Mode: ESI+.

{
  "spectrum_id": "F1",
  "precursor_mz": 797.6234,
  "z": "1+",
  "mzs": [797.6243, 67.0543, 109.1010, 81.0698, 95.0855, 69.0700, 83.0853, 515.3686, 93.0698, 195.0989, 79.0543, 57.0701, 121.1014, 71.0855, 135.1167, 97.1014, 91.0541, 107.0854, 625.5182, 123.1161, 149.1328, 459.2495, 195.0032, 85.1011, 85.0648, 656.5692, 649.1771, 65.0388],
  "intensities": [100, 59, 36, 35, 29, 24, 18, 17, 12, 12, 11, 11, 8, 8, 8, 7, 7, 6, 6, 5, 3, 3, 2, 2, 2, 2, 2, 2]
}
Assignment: Best ion formula, uncertain: C48H86NaO7+. Class: Glycerolipids. RT 3.8 min.

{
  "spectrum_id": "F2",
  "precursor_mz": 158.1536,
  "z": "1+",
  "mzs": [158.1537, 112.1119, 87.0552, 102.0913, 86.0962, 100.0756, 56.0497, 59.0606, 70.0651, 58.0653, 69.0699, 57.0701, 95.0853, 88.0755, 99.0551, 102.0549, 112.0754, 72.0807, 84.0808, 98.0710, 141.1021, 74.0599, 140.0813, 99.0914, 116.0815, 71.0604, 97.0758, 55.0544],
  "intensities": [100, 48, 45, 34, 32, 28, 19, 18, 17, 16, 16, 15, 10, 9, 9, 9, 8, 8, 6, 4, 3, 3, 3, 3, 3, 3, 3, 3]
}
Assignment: Likely formula C9H19NO ([M+H]+, ion C9H20NO+). RT 3.8 min.

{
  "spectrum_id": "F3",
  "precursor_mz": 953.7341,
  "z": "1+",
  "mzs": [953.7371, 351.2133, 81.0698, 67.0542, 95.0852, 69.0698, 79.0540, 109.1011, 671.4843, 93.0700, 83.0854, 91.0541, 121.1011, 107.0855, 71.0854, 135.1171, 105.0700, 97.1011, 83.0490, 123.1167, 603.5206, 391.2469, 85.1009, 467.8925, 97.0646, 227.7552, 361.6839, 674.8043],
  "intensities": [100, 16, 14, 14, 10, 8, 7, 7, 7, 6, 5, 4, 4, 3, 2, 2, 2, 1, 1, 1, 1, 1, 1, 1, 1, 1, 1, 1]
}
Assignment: Fragments with one fitting formula: 109.1011 C8H13+, 95.0852 C7H11+, 93.0700 C7H9+, 83.0854 C6H11+, 81.0698 C6H9+, 79.0540 C6H7+, 69.0698 C5H9+, 67.0542 C5H7+. RT 3.9 min.

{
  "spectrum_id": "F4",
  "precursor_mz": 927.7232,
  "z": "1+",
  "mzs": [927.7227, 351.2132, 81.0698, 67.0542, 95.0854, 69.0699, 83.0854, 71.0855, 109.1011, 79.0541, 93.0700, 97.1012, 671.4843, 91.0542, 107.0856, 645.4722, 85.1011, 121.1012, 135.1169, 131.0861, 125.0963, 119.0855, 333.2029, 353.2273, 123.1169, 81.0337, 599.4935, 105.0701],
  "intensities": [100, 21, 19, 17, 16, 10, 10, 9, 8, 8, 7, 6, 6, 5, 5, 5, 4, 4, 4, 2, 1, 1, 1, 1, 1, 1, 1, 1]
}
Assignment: Fragments with one fitting formula: 109.1011 C8H13+, 95.0854 C7H11+, 83.0854 C6H11+, 81.0698 C6H9+, 79.0541 C6H7+, 71.0855 C5H11+, 69.0699 C5H9+, 67.0542 C5H7+. RT 3.9 min.

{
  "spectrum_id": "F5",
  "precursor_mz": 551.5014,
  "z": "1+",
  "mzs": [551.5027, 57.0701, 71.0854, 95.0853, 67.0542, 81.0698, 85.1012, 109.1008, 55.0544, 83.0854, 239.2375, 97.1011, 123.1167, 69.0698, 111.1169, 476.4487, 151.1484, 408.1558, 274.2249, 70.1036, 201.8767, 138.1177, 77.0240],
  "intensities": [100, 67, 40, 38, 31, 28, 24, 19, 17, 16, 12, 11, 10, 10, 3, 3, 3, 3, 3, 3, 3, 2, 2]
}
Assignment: Best ion formula, uncertain: C35H67O4+. RT 3.9 min.

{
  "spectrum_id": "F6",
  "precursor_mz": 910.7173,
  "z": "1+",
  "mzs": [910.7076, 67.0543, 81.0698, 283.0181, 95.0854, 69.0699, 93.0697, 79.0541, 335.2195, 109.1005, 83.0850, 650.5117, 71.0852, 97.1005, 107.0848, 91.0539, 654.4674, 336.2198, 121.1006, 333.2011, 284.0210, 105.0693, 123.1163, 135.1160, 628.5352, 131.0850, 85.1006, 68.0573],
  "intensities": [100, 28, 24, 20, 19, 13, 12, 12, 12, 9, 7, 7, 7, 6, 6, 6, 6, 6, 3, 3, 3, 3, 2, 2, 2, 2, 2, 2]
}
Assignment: Fragments with one fitting formula: 95.0854 C7H11+, 93.0697 C7H9+, 83.0850 C6H11+, 81.0698 C6H9+, 79.0541 C6H7+, 71.0852 C5H11+, 69.0699 C5H9+, 67.0543 C5H7+. RT 4.0 min.

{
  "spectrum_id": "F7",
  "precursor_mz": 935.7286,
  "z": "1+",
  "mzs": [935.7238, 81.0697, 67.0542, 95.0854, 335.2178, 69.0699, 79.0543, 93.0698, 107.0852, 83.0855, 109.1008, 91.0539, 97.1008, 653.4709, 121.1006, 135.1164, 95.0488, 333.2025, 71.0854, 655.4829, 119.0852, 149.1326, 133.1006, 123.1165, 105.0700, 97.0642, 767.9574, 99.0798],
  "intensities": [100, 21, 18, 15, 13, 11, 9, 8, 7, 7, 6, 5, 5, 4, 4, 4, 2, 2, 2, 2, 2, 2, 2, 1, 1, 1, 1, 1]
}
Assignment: Fragments with one fitting formula: 107.0852 C8H11+, 95.0854 C7H11+, 93.0698 C7H9+, 83.0855 C6H11+, 81.0697 C6H9+, 79.0543 C6H7+, 69.0699 C5H9+, 67.0542 C5H7+. RT 4.0 min.

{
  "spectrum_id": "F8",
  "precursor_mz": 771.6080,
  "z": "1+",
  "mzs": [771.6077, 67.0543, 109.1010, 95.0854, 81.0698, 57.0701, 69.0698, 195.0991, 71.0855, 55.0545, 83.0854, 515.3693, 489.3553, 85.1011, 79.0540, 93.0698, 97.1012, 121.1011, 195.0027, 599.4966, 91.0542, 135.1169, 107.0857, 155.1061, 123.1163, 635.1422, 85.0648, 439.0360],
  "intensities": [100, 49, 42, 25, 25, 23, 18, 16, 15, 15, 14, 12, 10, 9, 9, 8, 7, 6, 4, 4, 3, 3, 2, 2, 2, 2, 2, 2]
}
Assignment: Best ion formula, uncertain: C46H84NaO7+. RT 4.1 min.

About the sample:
MS platform: Q Exactive
Study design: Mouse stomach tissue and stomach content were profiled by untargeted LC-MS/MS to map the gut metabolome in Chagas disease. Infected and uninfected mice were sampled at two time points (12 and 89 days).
Run type: blank
Method: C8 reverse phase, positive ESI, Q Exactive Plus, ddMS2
Study: Mice GIMap Stomach Positive
